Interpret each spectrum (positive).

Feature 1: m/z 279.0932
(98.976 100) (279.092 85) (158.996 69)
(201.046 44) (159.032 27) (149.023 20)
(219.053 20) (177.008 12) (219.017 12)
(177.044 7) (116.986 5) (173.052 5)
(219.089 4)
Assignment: Composition C18H16OP+; not identified further. Much of the strong signal is not assigned to this ion. Retention time: 0.1 min.

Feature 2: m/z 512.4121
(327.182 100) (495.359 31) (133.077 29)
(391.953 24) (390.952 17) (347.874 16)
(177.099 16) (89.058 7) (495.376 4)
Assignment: Tentative composition C26H58NO8+. This scan alone may not settle the call. Retention time: 0.3 min.

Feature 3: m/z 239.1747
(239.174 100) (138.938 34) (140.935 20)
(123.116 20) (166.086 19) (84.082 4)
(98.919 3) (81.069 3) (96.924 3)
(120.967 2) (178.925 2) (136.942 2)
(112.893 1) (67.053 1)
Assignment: Tentative composition C13H23N2O2+. This spectrum alone may not be enough to confirm it. Retention time: 0.4 min.

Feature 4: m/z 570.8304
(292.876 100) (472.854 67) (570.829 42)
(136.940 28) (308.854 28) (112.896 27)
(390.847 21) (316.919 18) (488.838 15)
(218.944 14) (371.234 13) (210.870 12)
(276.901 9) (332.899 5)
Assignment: Reads as inorganic or metal-containing ion. (p = 0.80). Retention time: 0.4 min.

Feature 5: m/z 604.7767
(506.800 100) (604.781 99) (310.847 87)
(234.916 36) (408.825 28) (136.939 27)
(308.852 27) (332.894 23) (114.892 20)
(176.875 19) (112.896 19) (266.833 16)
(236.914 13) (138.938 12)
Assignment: Reads as inorganic or metal-containing ion. (p = 0.80). Retention time: 0.4 min.

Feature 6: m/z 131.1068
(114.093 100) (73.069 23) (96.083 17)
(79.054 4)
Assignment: Tentative composition C7H15O2+. May be an in-source fragment. Much of the strong signal is not assigned to this ion. Retention time: 0.5 min.

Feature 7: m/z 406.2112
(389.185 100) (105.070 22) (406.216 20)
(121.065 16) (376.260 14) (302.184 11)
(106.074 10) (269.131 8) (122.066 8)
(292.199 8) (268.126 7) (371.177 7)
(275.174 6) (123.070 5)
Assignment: Tentative composition C22H30NO6+. What was isolated is the M+2 isotope of that ion. (p = 0.71). Retention time: 0.5 min.

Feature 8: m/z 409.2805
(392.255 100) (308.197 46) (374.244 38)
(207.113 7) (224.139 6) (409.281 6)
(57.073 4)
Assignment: Tentative composition C21H37N4O4+. (p = 0.89). Retention time: 0.7 min.
Peak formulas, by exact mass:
- 409.281 = C21H37N4O4+ precursor
- 392.255 = C21H34N3O4+ (NH3 lost)
- 374.244 = C21H32N3O3+ (H2O + NH3 lost)
- 308.197 = C16H26N3O3+ (C5H11NO lost)
- 224.139 = C11H18N3O2+ (C10H19NO2 lost)
- 207.113 = C11H15N2O2+
Ranked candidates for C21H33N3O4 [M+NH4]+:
- CC(C)(C)C(=O)Nc1cc(NC(=O)C(C)(C)C)c(O)c(NC(=O)C(C)(C)C)c1 (in silico) 17%
- something else 83%

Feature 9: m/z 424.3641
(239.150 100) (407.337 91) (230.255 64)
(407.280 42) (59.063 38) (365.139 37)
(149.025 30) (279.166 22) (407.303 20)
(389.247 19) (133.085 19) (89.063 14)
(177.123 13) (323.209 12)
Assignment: Tentative composition C22H50NO6+. This scan alone may not settle the call. Retention time: 1.0 min.

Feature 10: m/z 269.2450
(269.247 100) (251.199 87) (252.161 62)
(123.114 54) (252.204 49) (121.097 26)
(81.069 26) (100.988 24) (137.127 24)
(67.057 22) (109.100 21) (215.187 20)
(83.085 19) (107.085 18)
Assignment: Tentative composition C17H33O2+. Much of the strong signal is not assigned to this ion. Retention time: 1.1 min.

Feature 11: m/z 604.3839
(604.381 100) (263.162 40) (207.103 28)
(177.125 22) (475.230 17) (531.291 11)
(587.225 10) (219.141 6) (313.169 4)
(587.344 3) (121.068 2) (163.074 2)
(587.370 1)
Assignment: Composition C34H54NO8+; not identified further. This scan alone may not settle the call. Retention time: 1.1 min.

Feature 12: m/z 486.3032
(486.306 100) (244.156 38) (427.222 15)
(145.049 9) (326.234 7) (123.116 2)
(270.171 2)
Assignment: Ranked ion formulas (unconfirmed): C25H44NO8+ 0.49. Retention time: 1.3 min.

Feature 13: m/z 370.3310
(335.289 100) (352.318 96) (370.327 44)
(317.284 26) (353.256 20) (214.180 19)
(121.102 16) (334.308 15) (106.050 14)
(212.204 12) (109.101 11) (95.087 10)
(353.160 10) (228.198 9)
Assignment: Composition C22H44NO3+; not identified further. This scan alone may not settle the call. Retention time: 1.3 min.

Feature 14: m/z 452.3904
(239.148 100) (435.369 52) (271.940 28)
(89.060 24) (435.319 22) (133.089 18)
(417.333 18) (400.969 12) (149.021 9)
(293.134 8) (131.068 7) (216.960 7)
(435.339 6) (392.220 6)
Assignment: Tentatively CCCCCCCCCCCCCCOCCOCCOCCOCCOCCO or a related isomer (C24H50O6, [M+NH4]+). (p = 0.57). Retention time: 1.5 min.
Peak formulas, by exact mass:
- 435.369 = C24H51O6+ (NH3 lost)
- 239.148 = C10H23O6+
Ranked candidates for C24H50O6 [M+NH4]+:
- CCCCCCCCCCCCCCOCCOCCOCCOCCOCCO 57%
- something else 43%

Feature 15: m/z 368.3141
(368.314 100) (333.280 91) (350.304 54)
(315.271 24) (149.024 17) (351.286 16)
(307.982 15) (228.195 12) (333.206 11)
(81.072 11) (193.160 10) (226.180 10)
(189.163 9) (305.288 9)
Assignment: Composition C22H42NO3+; not identified further. This scan alone may not settle the call. (p = 0.95). Retention time: 1.6 min.
Peak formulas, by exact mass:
- 368.314 = C22H42NO3+ precursor
- 350.304 = C22H40NO2+ (H2O lost)
- 333.280 = C22H37O2+ (H2O + NH3 lost)
- 228.195 = C13H26NO2+ (C9H16O lost)
- 226.180 = C13H24NO2+ (C9H18O lost)
- 193.160 = C13H21O+ (C9H21NO2 lost)
- 189.163 = C14H21+ (C8H21NO3 lost)

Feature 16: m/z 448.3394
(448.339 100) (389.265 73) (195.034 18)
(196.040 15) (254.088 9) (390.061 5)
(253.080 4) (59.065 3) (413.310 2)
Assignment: Tentatively the lipid CAR 18:1 (C25H47NO4, [M+Na]+). (p = 0.61). Retention time: 1.6 min.
Peak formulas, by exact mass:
- 448.339 = C25H47NNaO4+ precursor
- 389.265 = C22H38NaO4+ (C3H9N lost)

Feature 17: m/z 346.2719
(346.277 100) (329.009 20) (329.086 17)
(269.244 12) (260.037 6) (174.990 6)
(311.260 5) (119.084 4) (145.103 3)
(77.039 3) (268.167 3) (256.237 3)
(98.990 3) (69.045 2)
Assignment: Tentative composition C22H36NO2+. Retention time: 1.7 min.

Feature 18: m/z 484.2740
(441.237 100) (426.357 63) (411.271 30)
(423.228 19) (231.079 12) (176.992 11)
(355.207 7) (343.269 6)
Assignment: Probably LPE O-18:3, C23H44NO6P, as [M+Na]+. (p = 0.70). Retention time: 1.7 min.
Peak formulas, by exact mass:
- 441.237 = C21H39NaO6P+ (C2H5N lost)
- 423.228 = C21H37NaO5P+ (C2H7NO lost)
- 355.207 = C19H32O4P+ (C4H12NNaO2 lost)
- 176.992 = C3H7NaO5P+

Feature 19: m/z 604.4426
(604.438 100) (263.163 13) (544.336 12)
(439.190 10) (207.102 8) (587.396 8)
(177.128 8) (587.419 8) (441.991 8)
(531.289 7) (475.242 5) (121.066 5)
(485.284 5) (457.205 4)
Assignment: Losses from the precursor: NH3 to 587.419. By mass alone: 121.066 C8H9O+. Retention time: 1.7 min.

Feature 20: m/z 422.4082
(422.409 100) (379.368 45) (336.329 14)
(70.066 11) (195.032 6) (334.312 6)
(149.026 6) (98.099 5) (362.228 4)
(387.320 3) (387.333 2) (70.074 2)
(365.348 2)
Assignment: Ranked ion formulas (unconfirmed): C26H52N3O+ 0.30. Retention time: 2.2 min.

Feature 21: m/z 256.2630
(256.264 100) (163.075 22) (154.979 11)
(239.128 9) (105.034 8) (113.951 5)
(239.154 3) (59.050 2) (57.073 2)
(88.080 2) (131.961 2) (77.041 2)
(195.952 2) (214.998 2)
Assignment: Tentative composition C16H34NO+. This spectrum alone may not be enough to confirm it. Retention time: 2.6 min.

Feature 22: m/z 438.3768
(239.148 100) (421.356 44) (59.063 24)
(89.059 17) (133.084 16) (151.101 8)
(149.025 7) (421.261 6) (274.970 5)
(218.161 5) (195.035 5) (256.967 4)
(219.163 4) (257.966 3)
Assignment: Losses from the precursor: NH3 to 421.356. By mass alone: 89.059 C4H9O2+. Often a marker: 89.059 (polyethylene glycol unit); isomers are possible. Retention time: 2.9 min.

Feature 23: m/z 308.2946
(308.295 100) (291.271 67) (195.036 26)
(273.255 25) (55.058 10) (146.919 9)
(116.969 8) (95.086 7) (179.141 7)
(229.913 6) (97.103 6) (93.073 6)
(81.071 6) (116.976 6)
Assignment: Tentative composition C20H38NO+. This scan alone may not settle the call. Retention time: 3.0 min.

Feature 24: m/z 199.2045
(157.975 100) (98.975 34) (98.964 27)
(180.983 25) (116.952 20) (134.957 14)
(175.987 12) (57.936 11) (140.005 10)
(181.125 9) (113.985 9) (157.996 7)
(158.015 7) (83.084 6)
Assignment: Tentative composition C13H27O+. This spectrum alone may not be enough to confirm it. Much of the strong signal is not assigned to this ion. Retention time: 3.0 min.

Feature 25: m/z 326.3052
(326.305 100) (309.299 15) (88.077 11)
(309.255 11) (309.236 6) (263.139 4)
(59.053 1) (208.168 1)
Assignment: Composition C20H40NO2+; not identified further. This scan alone may not settle the call. Retention time: 3.1 min.

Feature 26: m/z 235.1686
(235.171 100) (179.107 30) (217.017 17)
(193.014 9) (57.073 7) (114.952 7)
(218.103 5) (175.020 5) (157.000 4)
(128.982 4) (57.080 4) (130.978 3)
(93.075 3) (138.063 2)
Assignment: Tentative composition C15H23O2+. This scan alone may not settle the call. Retention time: 3.1 min.

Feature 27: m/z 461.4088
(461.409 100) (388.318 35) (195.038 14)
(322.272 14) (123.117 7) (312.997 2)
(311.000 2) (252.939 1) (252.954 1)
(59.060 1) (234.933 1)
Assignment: Tentative composition C29H53N2O2+. This scan alone may not settle the call. Retention time: 3.1 min.

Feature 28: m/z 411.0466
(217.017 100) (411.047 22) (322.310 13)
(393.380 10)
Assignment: Ranked ion formulas (unconfirmed): C20H10F3N4OS+ 0.71; C16H15N2O9S+ 0.28. The first would be C20H9F3N4OS as [M+H]+. Retention time: 3.3 min.

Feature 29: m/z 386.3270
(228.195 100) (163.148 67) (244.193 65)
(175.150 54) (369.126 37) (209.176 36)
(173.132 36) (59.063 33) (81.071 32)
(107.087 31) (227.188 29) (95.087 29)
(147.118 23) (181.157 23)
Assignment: By mass alone: 163.148 C12H19+, 147.118 C11H15+, 107.087 C8H11+, 81.071 C6H9+. Retention time: 3.4 min.

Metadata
Organism or sample type: Mus musculus
Sample: genotype: db/db diabetic; health: diabetic; method: positive ion mode; material: Sciatic Nerve
Title: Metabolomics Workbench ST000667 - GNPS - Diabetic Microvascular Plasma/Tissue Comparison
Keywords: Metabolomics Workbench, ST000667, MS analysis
